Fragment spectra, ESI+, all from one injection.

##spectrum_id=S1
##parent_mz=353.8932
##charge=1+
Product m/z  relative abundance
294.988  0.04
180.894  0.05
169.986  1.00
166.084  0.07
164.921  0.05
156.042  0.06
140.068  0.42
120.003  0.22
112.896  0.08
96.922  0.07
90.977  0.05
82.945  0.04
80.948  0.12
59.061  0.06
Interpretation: Reads as inorganic or metal-containing ion. (p = 0.80). RT = 40 s

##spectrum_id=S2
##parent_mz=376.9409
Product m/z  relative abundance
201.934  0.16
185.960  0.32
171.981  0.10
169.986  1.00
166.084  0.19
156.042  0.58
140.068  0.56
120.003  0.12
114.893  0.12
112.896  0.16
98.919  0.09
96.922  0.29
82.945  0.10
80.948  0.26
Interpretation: Reads as inorganic or metal-containing ion. (p = 0.65). RT = 44 s

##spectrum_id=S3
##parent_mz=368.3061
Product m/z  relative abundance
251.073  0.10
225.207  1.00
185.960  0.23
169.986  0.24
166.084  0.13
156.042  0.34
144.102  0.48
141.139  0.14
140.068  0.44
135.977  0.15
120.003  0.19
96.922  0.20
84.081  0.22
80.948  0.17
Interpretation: Small ions: 144.102 C7H14NO2+, 141.139 C8H17N2+, 84.081 C5H10N+. Possible markers: 84.081 (lysine or pipecolate immonium). RT = 45 s

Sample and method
Organism: Vulcanidas insolatus
Acquired on: Q Exactive
Study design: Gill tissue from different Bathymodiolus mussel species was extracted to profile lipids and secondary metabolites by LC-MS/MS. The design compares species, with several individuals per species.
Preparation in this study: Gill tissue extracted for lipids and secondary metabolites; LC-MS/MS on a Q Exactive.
Material: gill tissue
Data set: Bathymodiolus comp
Keywords: metabolomics
Repository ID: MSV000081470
